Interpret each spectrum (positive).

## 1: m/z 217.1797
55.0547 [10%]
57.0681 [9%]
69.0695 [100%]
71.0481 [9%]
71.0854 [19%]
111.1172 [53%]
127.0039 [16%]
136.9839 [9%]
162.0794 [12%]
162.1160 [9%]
Likely formula C12H24O3 ([M+H]+, ion C12H25O3+). Estimated probability 0.79. tR 865 s.
Peak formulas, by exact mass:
- 111.1172 = C8H15+
- 71.0854 = C5H11+
- 71.0481 = C4H7O+
- 69.0695 = C5H9+
- 57.0681 = C4H9+
- 55.0547 = C4H7+
Structure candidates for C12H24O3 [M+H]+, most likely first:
- CC(C)C(=O)OCC(C)(C)C(O)C(C)C: 0.19
- 10-hydroxydecyl acetate, CC(=O)OCCCCCCCCCCO: 0.04
- none of these: 0.77

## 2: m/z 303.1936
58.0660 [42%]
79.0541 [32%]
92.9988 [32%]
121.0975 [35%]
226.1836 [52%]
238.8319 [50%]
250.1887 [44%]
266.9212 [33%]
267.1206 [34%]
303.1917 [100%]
Unknown. tR 869 s.

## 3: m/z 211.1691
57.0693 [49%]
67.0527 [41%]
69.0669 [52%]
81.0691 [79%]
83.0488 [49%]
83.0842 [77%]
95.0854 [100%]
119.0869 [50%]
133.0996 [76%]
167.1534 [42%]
Best ion formula, uncertain: C13H23O2+. Estimated probability 0.83. tR 871 s.
Peak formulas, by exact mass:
- 133.0996 = C10H13+ (C3H10O2 lost)
- 95.0854 = C7H11+
- 83.0842 = C6H11+
- 83.0488 = C5H7O+
- 81.0691 = C6H9+
- 67.0527 = C5H7+
- 57.0693 = C4H9+

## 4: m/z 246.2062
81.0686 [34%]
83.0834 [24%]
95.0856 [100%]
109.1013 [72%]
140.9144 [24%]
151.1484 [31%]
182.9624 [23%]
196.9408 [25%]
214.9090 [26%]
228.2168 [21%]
The ion is C13H28NO3+. Much of the strong signal is not assigned to this ion. tR 872 s.

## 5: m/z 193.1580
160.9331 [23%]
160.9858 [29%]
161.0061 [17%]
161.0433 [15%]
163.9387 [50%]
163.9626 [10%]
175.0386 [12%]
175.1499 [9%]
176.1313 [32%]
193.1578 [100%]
Best ion formula, uncertain: C13H21O+. This ion alone may not settle the call. tR 873 s.

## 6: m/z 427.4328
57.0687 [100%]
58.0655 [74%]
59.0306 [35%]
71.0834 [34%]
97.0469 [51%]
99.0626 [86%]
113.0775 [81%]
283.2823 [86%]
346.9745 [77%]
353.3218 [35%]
Not annotated. tR 874 s.

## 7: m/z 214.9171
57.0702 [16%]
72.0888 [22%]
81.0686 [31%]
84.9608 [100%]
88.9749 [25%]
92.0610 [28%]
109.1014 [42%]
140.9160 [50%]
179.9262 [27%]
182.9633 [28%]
Precursor loses C2H2O3 to 140.9160. tR 874 s.

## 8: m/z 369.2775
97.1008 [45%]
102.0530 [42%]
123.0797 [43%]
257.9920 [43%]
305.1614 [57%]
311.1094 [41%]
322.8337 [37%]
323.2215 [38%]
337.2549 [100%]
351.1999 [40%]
Not annotated. tR 875 s.

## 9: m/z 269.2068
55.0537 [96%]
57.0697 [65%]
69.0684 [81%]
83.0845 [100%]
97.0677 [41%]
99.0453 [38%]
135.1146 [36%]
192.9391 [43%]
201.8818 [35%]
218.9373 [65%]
No confident match or formula. tR 877 s.

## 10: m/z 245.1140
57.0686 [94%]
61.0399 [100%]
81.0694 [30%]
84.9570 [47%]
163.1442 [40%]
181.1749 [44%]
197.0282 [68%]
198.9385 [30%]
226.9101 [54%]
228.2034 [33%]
No confident match or formula. tR 881 s.

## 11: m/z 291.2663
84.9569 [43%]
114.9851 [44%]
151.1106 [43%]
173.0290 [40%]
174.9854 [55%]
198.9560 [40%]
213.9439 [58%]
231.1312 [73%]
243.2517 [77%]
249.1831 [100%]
Unassigned. tR 881 s.

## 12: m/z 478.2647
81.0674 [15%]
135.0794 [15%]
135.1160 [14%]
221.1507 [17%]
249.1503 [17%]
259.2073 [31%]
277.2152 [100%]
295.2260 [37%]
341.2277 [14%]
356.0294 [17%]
No annotation. tR 884 s.

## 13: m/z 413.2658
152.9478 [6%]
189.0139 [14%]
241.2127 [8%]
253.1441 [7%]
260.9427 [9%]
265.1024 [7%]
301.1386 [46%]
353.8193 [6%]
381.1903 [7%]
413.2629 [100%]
[M+Na]+ of C24H38O4; a weak lead is Diisooctyl phthalate, CC(C)CCCCCOC(=O)c1ccccc1C(=O)OCCCCCC(C)C or something close to it. Class: Benzene and substituted derivatives. Estimated probability 0.60. tR 884 s.
Peak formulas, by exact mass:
- 413.2629 = C24H38NaO4+ precursor
- 301.1386 = C16H22NaO4+
- 189.0139 = C8H6NaO4+
Structure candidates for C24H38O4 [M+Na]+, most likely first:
- Dioctyl Phthalate, CCCCCCCCOC(=O)c1ccccc1C(=O)OCCCCCCCC: 0.30
- Diisooctyl phthalate, CC(C)CCCCCOC(=O)c1ccccc1C(=O)OCCCCCC(C)C: 0.10
- CCCCCCC(C)OC(=O)c1ccccc1C(=O)OC(C)CCCCCC: 0.04
- none of these: 0.56

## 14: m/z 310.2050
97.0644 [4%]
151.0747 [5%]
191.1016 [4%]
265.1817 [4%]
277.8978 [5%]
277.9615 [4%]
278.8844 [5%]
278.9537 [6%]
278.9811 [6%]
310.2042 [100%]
Precursor loses CH3NO to 265.1817. tR 884 s.

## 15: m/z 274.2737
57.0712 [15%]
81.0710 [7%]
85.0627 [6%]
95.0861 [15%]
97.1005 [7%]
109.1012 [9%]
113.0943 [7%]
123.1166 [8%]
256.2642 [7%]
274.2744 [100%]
Best ion formula, uncertain: C16H36NO2+. Estimated probability 0.72. tR 884 s.
Peak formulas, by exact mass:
- 274.2744 = C16H36NO2+ precursor
- 256.2642 = C16H34NO+ (H2O lost)
- 123.1166 = C9H15+
- 113.0943 = C7H13O+
- 109.1012 = C8H13+
- 97.1005 = C7H13+
- 95.0861 = C7H11+
- 81.0710 = C6H9+
- 57.0712 = C4H9+

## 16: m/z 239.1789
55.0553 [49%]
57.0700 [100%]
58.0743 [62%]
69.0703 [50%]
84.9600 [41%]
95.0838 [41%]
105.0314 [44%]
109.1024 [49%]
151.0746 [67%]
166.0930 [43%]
Unknown. tR 887 s.

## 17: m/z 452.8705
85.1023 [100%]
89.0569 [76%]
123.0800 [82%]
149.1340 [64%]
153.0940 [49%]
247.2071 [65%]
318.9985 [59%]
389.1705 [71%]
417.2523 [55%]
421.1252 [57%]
No confident match or formula. tR 889 s.

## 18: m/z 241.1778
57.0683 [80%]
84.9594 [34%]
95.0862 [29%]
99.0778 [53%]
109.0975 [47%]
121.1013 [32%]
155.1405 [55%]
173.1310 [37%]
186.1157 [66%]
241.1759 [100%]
Unassigned. tR 891 s.

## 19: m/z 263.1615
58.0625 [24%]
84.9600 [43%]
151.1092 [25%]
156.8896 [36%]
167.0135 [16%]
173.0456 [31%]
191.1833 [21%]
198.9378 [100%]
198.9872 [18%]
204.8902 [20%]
Not annotated. tR 895 s.

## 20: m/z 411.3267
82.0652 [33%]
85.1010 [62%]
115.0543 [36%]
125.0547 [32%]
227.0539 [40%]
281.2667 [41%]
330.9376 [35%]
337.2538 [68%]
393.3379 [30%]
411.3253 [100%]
No annotation. tR 898 s.

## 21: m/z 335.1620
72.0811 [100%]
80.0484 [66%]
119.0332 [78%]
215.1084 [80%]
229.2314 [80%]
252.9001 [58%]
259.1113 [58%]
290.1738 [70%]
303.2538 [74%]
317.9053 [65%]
Unassigned. tR 899 s.

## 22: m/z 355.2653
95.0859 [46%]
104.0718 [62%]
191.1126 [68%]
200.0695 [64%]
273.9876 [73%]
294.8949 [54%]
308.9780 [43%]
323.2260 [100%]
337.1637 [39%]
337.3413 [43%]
Unassigned. tR 912 s.

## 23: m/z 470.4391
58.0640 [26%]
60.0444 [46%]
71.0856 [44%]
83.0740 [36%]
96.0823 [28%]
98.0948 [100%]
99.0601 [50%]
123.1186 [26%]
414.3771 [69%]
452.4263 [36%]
Precursor loses H2O to 452.4263, C4H8 to 414.3771. tR 912 s.

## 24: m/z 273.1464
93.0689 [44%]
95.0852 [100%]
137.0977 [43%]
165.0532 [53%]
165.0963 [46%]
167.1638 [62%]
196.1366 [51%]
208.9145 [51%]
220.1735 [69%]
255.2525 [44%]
Unassigned. tR 914 s.

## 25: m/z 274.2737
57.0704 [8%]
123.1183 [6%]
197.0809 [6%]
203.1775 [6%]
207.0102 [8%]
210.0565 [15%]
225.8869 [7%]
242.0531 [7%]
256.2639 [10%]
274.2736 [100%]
Best ion formula, uncertain: C16H36NO2+. tR 916 s.

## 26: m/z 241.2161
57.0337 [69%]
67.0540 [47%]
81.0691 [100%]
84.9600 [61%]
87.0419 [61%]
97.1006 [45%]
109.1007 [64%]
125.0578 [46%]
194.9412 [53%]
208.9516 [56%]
Best ion formula, uncertain: C15H29O2+. Much of the strong signal is not assigned to this ion. tR 925 s.

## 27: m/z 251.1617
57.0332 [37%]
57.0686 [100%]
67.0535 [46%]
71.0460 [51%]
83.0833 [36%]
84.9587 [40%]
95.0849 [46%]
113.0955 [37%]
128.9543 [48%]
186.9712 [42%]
Unassigned. tR 927 s.

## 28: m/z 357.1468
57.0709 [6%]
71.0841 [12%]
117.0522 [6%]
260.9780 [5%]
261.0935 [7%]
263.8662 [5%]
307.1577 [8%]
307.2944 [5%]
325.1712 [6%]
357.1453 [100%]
Not annotated. tR 928 s.

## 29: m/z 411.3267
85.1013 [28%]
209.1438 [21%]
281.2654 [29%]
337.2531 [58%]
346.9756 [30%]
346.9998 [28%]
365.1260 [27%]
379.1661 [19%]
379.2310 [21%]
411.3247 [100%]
Best ion formula, uncertain: C28H43O2+. Much of the strong signal is not assigned to this ion. tR 929 s.

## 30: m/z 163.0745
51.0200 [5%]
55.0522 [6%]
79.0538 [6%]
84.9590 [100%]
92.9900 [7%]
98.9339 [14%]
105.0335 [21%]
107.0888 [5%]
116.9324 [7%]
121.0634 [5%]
The ion is C10H11O2+. Much of the strong signal is not assigned to this ion. tR 929 s.

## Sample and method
Mass spectrometer: 6545 Q-TOF LC/MS
Run type: blank
Data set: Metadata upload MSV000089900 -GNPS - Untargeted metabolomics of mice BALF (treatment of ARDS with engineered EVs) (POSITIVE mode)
Keywords: BALF, Mouse, ARDS, Extracellular vesicles
